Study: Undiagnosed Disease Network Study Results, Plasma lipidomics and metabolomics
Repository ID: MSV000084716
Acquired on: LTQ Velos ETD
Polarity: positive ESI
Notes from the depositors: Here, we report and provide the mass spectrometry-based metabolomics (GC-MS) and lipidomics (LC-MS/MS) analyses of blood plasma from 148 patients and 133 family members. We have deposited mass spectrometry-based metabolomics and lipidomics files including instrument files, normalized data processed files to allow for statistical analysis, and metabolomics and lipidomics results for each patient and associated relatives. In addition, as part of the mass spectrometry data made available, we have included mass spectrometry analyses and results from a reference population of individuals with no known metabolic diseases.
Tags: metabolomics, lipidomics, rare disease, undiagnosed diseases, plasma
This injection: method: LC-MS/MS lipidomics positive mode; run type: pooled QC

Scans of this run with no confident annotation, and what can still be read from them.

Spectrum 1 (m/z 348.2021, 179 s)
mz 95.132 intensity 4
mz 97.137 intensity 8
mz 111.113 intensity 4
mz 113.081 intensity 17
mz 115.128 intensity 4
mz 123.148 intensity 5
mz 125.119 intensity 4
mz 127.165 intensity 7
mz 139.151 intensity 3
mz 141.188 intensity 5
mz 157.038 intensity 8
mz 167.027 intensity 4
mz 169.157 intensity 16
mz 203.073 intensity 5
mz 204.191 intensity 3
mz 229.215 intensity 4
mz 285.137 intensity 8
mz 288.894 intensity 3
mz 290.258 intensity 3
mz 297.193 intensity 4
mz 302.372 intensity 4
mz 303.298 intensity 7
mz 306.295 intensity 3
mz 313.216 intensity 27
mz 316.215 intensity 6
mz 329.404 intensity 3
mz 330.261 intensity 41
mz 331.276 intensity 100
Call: Ion formula probably C16H30NO7+. A better scan would help confirm this. Much of the strong signal is not assigned to this ion.

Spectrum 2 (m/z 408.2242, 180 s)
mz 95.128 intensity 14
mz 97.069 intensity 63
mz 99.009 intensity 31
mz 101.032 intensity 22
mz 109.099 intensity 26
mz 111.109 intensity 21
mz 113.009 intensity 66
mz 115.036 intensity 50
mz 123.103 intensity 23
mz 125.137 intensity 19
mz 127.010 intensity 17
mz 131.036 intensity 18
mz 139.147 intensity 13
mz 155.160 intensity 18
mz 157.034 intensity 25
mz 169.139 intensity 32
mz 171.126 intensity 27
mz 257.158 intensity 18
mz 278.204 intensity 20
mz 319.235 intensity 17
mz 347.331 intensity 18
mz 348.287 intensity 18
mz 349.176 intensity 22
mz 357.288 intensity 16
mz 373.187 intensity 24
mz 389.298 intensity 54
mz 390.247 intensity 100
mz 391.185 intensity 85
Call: Losses from the precursor: H2O + NH3 to 373.187. No formula scored well. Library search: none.

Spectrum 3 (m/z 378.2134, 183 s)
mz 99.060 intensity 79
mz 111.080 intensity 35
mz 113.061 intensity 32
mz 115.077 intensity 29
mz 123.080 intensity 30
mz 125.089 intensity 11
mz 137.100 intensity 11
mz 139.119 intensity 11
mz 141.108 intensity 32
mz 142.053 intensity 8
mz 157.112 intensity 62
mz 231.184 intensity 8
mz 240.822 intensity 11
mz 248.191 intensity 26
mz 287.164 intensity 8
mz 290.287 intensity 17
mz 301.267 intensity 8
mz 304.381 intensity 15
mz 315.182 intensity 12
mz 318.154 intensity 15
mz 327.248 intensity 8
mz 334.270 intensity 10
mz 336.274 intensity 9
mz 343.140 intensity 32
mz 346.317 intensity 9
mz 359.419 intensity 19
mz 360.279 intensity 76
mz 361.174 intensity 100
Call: Ion formula probably C17H32NO8+. A better scan would help confirm this. Much of the strong signal is not assigned to this ion.

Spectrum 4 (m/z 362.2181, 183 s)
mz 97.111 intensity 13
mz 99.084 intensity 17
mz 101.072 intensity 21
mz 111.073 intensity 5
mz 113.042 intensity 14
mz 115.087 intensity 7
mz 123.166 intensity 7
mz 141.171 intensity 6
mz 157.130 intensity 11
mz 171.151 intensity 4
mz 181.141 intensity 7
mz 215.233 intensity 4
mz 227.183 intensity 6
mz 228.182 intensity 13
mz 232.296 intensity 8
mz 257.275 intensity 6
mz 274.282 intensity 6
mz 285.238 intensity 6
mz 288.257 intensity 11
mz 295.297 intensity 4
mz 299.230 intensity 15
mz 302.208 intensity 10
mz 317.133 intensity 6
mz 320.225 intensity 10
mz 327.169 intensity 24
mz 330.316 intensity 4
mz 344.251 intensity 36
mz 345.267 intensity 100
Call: Composition C17H32NO7+; not identified further. A better scan would help confirm this. Much of the strong signal is not assigned to this ion.

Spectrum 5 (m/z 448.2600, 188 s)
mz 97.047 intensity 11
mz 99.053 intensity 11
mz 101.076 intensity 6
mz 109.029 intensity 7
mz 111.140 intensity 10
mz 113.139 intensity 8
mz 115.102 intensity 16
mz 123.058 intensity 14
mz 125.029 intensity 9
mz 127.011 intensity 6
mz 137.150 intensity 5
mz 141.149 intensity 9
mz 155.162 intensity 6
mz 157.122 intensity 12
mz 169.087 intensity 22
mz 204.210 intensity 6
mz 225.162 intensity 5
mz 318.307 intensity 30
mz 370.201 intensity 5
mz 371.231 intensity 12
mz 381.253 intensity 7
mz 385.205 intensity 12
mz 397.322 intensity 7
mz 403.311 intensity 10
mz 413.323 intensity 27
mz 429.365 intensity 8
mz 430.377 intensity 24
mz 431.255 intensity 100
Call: Small ions: 169.087 C9H13O3+, 109.029 C6H5O2+. No formula scored well. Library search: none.

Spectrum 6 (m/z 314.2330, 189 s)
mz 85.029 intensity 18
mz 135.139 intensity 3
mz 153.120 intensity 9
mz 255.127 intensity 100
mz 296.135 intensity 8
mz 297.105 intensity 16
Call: Composition C17H32NO4+; not identified further. A better scan would help confirm this. Much of the strong signal is not assigned to this ion.

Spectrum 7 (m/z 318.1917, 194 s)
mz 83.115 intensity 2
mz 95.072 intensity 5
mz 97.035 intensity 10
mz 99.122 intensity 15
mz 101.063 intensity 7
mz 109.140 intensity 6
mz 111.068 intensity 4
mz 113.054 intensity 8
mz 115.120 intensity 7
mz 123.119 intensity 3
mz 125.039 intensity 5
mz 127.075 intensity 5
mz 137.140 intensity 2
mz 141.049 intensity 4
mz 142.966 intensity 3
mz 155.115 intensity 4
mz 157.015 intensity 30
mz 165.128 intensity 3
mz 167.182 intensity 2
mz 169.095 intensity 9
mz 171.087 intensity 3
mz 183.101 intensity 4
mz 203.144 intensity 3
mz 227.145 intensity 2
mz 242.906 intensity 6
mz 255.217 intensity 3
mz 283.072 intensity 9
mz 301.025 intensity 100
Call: Composition C15H28NO6+; not identified further. A better scan would help confirm this. Much of the strong signal is not assigned to this ion.

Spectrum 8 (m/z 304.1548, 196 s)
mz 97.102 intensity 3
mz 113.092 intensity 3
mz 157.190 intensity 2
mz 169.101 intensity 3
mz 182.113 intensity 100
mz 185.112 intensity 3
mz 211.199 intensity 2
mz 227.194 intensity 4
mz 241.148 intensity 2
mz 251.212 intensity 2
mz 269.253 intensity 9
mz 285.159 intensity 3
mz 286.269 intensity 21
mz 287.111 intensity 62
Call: Ion formula probably C17H22NO4+. Much of the strong signal is not assigned to this ion.
